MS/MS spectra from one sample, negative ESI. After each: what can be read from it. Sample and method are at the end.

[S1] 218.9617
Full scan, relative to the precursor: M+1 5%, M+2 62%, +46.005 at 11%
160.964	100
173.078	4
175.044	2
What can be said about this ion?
Ion formula C8H5Cl2O3-; adduct and structure open. This scan alone may not settle the call. Much of the strong signal is not assigned to this ion. Retention time: 494 s. Energy setting: 35.

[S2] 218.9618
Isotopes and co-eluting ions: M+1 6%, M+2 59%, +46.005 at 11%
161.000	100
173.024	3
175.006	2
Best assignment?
Ion formula C8H5Cl2O3-; adduct and structure open. This scan alone may not settle the call. Much of the strong signal is not assigned to this ion. Retention time: 491 s. Energy setting: 35.

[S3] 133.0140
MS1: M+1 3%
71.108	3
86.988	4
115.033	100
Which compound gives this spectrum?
Tentative composition C4H5O5-. This scan alone may not settle the call. Much of the strong signal is not assigned to this ion. Retention time: 493 s. Energy setting: 35.

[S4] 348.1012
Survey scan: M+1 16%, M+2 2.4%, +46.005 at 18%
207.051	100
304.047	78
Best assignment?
Tentative composition C16H18N3O4S-. This scan alone may not settle the call. Much of the strong signal is not assigned to this ion. Retention time: 505 s. Energy setting: 35.

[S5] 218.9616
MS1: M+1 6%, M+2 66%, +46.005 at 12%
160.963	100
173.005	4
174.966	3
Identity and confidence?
Ion formula C8H5Cl2O3-; adduct and structure open. This scan alone may not settle the call. Much of the strong signal is not assigned to this ion. Retention time: 505 s. Energy setting: 35.

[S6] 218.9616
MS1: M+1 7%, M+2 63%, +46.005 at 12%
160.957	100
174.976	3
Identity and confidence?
[M-H]- of C8H6Cl2O3; a weak lead is 2,4-Dichlorophenoxyacetic acid, O=C(O)COc1ccc(Cl)cc1Cl or something close to it. Retention time: 517 s. Energy setting: 35.
Chance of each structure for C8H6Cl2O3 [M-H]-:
- 2,4-Dichlorophenoxyacetic acid, O=C(O)COc1ccc(Cl)cc1Cl, p=0.35
- not listed, p=0.65

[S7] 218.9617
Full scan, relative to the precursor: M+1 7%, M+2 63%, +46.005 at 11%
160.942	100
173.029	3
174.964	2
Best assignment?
Tentative composition C8H5Cl2O3-. This scan alone may not settle the call. Much of the strong signal is not assigned to this ion. Retention time: 493 s. Energy setting: 35.

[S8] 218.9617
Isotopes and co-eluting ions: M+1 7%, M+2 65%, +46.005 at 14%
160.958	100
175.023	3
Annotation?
[M-H]- of C8H6Cl2O3; best candidate, uncertain: 2,4-Dichlorophenoxyacetic acid, O=C(O)COc1ccc(Cl)cc1Cl. This scan alone may not settle the call. Retention time: 521 s. Energy setting: 35.
Chance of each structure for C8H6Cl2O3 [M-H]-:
- 2,4-Dichlorophenoxyacetic acid, O=C(O)COc1ccc(Cl)cc1Cl, p=0.61
- 3,4-dichlorophenoxyacetic acid, O=C(O)COc1ccc(Cl)c(Cl)c1, p=0.04
- not listed, p=0.35

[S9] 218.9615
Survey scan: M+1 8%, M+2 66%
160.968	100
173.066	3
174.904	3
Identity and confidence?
Ion formula C8H5Cl2O3-; adduct and structure open. This scan alone may not settle the call. Much of the strong signal is not assigned to this ion. Retention time: 503 s. Energy setting: 35.

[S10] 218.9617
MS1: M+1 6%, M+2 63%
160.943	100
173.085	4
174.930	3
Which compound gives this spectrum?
Ion formula C8H5Cl2O3-; adduct and structure open. This scan alone may not settle the call. Much of the strong signal is not assigned to this ion. Retention time: 496 s. Energy setting: 35.

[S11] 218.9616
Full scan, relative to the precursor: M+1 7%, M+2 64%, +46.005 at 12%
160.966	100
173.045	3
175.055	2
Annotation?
Ion formula C8H5Cl2O3-; adduct and structure open. This scan alone may not settle the call. Much of the strong signal is not assigned to this ion. Retention time: 512 s. Energy setting: 35.

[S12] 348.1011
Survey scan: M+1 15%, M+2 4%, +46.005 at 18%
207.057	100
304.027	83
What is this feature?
[M-H]- of C16H19N3O4S; a weak lead is Ampicillin, CC1(C)SC2C(NC(=O)C(N)c3ccccc3)C(=O)N2C1C(=O)O or something close to it. This scan alone may not settle the call. Retention time: 503 s. Energy setting: 35.
Chance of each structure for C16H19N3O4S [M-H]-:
- Ampicillin, CC1(C)SC2C(NC(=O)C(N)c3ccccc3)C(=O)N2C1C(=O)O, p=0.68
- Penicillin T, CC1(C)SC2C(NC(=O)Cc3ccc(N)cc3)C(=O)N2C1C(=O)O, p=0.03
- not listed, p=0.29

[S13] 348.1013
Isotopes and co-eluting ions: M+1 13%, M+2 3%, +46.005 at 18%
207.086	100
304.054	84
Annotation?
[M-H]- of C16H19N3O4S; a weak lead is Ampicillin, CC1(C)SC2C(NC(=O)C(N)c3ccccc3)C(=O)N2C1C(=O)O or something close to it. This scan alone may not settle the call. Retention time: 509 s. Energy setting: 35.
Chance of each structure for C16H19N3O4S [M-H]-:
- Ampicillin, CC1(C)SC2C(NC(=O)C(N)c3ccccc3)C(=O)N2C1C(=O)O, p=0.68
- Penicillin T, CC1(C)SC2C(NC(=O)Cc3ccc(N)cc3)C(=O)N2C1C(=O)O, p=0.03
- not listed, p=0.29

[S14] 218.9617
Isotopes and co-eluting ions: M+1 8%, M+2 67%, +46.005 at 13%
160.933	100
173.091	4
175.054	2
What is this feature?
Tentative composition C8H5Cl2O3-. This scan alone may not settle the call. Much of the strong signal is not assigned to this ion. Retention time: 500 s. Energy setting: 35.

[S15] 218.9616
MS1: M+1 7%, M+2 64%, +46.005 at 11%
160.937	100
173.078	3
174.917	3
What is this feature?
Ion formula C8H5Cl2O3-; adduct and structure open. This scan alone may not settle the call. Much of the strong signal is not assigned to this ion. Retention time: 511 s. Energy setting: 35.

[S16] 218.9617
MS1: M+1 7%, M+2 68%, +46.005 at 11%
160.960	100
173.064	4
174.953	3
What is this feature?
[M-H]- of C8H6Cl2O3; best candidate, uncertain: 2,4-Dichlorophenoxyacetic acid, O=C(O)COc1ccc(Cl)cc1Cl. Much of the strong signal is not assigned to this ion. Retention time: 498 s. Energy setting: 35.

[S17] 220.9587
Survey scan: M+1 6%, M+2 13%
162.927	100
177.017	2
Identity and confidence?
Tentative composition C8H5Cl2O3-. What was isolated is the M+2 isotope of that ion. Retention time: 511 s. Energy setting: 35.

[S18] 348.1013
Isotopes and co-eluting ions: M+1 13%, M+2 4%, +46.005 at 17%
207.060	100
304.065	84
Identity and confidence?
[M-H]- of C16H19N3O4S; a weak lead is Ampicillin, CC1(C)SC2C(NC(=O)C(N)c3ccccc3)C(=O)N2C1C(=O)O or something close to it. This scan alone may not settle the call. Retention time: 493 s. Energy setting: 35.
Chance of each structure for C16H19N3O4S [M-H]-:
- Ampicillin, CC1(C)SC2C(NC(=O)C(N)c3ccccc3)C(=O)N2C1C(=O)O, p=0.68
- Penicillin T, CC1(C)SC2C(NC(=O)Cc3ccc(N)cc3)C(=O)N2C1C(=O)O, p=0.03
- not listed, p=0.29

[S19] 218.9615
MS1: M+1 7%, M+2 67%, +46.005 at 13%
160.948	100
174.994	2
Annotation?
Ion formula C8H5Cl2O3-; adduct and structure open. This scan alone may not settle the call. Much of the strong signal is not assigned to this ion. Retention time: 516 s. Energy setting: 35.

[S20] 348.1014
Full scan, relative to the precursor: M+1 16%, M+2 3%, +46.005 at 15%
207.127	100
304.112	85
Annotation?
Mass differences fit CO2 to 304.112. Tentative composition C16H18N3O4S-. This scan alone may not settle the call. Retention time: 507 s. Energy setting: 35.

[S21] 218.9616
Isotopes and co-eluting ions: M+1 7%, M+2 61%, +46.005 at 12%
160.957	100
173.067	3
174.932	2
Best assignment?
[M-H]- of C8H6Cl2O3; a weak lead is 2,4-Dichlorophenoxyacetic acid, O=C(O)COc1ccc(Cl)cc1Cl or something close to it. This scan alone may not settle the call. Retention time: 508 s. Energy setting: 35.
Chance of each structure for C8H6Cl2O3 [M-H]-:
- 2,4-Dichlorophenoxyacetic acid, O=C(O)COc1ccc(Cl)cc1Cl, p=0.31
- 3,4-dichlorophenoxyacetic acid, O=C(O)COc1ccc(Cl)c(Cl)c1, p=0.03
- not listed, p=0.66

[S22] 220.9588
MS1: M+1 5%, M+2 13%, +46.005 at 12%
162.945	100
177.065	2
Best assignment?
Ion formula C8H5Cl2O3-; adduct and structure open. What was isolated is the M+2 isotope of that ion. Retention time: 520 s. Energy setting: 35.

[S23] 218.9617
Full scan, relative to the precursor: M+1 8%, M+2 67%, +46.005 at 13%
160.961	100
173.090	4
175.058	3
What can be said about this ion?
Ion formula C8H5Cl2O3-; adduct and structure open. This scan alone may not settle the call. Much of the strong signal is not assigned to this ion. Retention time: 507 s. Energy setting: 35.

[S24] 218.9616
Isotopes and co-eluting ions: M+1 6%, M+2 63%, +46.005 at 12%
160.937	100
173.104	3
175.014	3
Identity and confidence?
Ion formula C8H5Cl2O3-; adduct and structure open. This scan alone may not settle the call. Much of the strong signal is not assigned to this ion. Retention time: 514 s. Energy setting: 35.

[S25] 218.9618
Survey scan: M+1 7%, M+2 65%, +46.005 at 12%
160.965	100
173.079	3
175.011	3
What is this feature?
Ion formula C8H5Cl2O3-; adduct and structure open. This scan alone may not settle the call. Much of the strong signal is not assigned to this ion. Retention time: 501 s. Energy setting: 35.

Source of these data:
Listed for the study as a whole: Jatropha curcas, blank sample
MS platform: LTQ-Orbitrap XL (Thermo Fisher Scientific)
This injection: organism: Jatropha curcas; dev stage: stage 3; tissue: fruit
Title: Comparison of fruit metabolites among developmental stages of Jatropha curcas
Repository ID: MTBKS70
